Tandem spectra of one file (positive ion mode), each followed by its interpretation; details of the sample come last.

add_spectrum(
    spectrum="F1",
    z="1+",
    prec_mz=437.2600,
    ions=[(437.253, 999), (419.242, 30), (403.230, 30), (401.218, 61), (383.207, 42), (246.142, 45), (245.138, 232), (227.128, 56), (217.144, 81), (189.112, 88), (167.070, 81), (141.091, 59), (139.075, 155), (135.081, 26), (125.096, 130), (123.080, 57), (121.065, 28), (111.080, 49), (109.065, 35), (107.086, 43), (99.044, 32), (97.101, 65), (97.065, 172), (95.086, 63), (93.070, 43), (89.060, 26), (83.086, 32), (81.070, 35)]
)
Fragments with one fitting formula: 107.086 C8H11+, 97.101 C7H13+, 95.086 C7H11+, 93.070 C7H9+, 81.070 C6H9+. tR 156 s.

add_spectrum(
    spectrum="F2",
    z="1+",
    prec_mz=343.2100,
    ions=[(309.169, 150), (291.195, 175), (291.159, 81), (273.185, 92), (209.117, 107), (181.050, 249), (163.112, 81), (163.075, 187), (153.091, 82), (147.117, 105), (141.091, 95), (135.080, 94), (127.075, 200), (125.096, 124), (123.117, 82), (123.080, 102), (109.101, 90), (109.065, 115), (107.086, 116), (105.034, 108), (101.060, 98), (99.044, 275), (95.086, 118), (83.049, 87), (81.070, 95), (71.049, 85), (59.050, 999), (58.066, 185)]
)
Ion C18H31O6+, likely [M+H]+ of C18H30O6; structure open. tR 156 s.

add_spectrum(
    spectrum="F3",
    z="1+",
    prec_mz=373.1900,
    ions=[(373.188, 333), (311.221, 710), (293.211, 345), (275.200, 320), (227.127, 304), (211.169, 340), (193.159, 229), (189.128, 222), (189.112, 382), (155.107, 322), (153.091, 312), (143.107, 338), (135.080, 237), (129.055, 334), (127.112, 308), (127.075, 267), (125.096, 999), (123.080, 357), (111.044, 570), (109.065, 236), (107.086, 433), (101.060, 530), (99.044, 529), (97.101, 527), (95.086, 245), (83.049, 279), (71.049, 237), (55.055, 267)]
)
Fragments with one fitting formula: 107.086 C8H11+, 97.101 C7H13+, 95.086 C7H11+, 71.049 C4H7O+, 55.055 C4H7+. tR 161 s.

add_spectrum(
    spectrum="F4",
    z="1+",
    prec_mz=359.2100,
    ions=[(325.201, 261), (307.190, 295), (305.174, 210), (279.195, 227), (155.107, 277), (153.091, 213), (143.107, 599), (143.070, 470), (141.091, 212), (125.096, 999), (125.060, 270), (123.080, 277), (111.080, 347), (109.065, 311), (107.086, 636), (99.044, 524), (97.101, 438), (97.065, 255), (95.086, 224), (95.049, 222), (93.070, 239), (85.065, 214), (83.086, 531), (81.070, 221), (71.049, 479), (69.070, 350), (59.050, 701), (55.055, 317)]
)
Fragments with one fitting formula: 107.086 C8H11+, 97.101 C7H13+, 83.086 C6H11+, 71.049 C4H7O+, 59.050 C3H7O+. tR 159 s.

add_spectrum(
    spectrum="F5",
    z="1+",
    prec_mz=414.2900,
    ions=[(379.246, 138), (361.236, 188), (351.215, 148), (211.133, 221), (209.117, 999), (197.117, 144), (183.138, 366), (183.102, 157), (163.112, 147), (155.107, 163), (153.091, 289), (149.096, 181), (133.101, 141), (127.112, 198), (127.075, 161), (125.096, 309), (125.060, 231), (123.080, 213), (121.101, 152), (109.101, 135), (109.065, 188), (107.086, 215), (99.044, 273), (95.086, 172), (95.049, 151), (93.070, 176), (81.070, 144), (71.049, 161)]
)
Fragments with one fitting formula: 121.101 C9H13+, 107.086 C8H11+, 95.086 C7H11+, 93.070 C7H9+, 71.049 C4H7O+. tR 160 s.

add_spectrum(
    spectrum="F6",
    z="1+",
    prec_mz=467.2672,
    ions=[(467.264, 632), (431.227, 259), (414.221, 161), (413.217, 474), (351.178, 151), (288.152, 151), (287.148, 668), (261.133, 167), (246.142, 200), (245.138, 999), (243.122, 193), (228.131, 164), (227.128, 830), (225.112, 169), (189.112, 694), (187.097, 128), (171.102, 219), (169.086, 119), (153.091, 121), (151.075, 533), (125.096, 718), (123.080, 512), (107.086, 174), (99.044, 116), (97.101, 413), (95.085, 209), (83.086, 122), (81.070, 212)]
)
Ion formula probably C21H40NO10+. The selected precursor is its M+1 isotope peak. tR 161 s.

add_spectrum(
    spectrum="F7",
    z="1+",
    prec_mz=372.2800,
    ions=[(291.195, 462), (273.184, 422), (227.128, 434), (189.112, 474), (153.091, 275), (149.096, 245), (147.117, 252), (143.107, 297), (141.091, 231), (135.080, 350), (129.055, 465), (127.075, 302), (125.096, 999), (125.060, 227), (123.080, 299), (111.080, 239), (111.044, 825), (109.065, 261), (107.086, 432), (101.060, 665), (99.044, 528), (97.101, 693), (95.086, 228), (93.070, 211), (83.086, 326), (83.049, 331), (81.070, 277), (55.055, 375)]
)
Fragments with one fitting formula: 107.086 C8H11+, 97.101 C7H13+, 83.086 C6H11+, 81.070 C6H9+, 55.055 C4H7+. tR 159 s.

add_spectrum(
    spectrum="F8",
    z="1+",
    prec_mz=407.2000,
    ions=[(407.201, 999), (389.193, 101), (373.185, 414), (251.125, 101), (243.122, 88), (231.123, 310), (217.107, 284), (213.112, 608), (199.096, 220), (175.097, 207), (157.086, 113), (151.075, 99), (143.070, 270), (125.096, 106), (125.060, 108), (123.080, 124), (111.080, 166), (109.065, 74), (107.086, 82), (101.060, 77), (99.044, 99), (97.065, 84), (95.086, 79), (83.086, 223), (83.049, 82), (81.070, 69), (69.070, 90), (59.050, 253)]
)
Fragments with one fitting formula: 107.086 C8H11+, 95.086 C7H11+, 83.086 C6H11+, 69.070 C5H9+, 59.050 C3H7O+. tR 156 s.

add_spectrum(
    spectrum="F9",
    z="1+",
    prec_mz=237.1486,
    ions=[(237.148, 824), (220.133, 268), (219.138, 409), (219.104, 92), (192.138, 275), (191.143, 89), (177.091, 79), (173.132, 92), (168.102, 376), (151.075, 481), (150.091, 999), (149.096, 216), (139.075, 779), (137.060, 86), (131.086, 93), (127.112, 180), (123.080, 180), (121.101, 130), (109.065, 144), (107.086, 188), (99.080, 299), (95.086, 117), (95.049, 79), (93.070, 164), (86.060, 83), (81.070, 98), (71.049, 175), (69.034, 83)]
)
Ion C14H21O3+, likely [M+H]+ of C14H20O3; structure open. tR 155 s.

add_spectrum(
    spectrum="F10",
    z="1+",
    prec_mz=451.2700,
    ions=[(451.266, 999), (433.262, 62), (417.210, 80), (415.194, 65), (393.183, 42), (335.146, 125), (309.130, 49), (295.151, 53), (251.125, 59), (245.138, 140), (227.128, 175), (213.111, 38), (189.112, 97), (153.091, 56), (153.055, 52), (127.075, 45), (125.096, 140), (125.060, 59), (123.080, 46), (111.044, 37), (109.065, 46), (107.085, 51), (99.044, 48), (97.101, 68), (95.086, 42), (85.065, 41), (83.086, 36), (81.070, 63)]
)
Ion formula probably C25H39O7+. This scan alone may not settle the call. tR 159 s.

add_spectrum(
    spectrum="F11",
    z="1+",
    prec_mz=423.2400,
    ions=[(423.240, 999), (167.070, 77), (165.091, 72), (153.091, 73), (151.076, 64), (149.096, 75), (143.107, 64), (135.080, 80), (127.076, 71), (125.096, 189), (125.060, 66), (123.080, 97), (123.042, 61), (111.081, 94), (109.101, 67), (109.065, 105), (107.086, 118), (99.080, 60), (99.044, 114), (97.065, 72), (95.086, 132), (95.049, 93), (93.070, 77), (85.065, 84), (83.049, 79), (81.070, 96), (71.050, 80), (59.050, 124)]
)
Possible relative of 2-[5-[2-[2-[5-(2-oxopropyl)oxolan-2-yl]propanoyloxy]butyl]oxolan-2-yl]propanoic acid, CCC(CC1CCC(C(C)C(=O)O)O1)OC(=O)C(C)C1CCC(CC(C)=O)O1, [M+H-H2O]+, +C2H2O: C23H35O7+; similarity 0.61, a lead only. Ranked ion formulas (unconfirmed): C23H35O7+ 0.16. Fragments with one fitting formula: 107.086 C8H11+, 95.086 C7H11+, 81.070 C6H9+, 71.050 C4H7O+, 59.050 C3H7O+. tR 158 s.

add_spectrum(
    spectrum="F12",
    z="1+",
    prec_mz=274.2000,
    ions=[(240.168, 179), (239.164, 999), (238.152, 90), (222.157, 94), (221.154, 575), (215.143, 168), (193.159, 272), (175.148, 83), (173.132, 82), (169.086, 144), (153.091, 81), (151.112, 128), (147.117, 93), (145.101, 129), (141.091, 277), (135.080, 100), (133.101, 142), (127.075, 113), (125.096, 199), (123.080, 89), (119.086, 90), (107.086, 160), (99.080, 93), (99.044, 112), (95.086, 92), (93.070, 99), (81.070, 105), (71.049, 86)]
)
Assigned ions: 239.164 C14H23O3+, 221.154 C14H21O2+, 193.159 C13H21O+, 141.091 C8H13O2+. Ion formula probably C14H28NO4+. tR 157 s.

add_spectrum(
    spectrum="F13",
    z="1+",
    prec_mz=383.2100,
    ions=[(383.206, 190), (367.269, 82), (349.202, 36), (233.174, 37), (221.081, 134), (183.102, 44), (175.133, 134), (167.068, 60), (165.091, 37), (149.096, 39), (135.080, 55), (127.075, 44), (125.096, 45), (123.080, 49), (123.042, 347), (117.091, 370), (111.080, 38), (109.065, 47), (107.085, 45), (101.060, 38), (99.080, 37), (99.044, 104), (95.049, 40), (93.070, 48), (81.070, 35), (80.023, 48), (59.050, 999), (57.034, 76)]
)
Fragments with one fitting formula: 59.050 C3H7O+, 57.034 C3H5O+. tR 159 s.

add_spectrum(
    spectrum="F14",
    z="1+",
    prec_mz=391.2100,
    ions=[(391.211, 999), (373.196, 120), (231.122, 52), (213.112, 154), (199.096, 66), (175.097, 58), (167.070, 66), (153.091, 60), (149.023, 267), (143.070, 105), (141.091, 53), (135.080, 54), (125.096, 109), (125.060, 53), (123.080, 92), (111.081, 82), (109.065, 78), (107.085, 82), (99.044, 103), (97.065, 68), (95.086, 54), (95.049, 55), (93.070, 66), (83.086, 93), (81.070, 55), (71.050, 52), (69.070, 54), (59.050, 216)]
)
Ion formula probably C22H31O6+. This scan alone may not settle the call. tR 157 s.

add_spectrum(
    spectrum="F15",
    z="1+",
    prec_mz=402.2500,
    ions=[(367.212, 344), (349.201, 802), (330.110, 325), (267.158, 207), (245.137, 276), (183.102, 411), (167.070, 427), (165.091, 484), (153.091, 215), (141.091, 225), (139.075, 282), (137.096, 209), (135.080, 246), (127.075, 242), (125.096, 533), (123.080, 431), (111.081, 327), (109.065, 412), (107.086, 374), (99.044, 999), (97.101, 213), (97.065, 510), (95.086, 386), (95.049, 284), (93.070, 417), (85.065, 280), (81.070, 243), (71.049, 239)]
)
Ion C20H36NO7+, likely [M+NH4]+ of C20H32O7; structure open. tR 158 s.

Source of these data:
Source: Homo sapiens
Acquired on: Q Exactive
Study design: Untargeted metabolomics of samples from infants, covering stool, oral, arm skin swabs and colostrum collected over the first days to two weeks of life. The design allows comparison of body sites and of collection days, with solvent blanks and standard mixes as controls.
Time: day 3
Material: arm skin swab
Extract: ethanol-water (9:1)
Method: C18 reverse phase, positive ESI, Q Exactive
Keywords: SEED, untargeted metabolomics, fecal
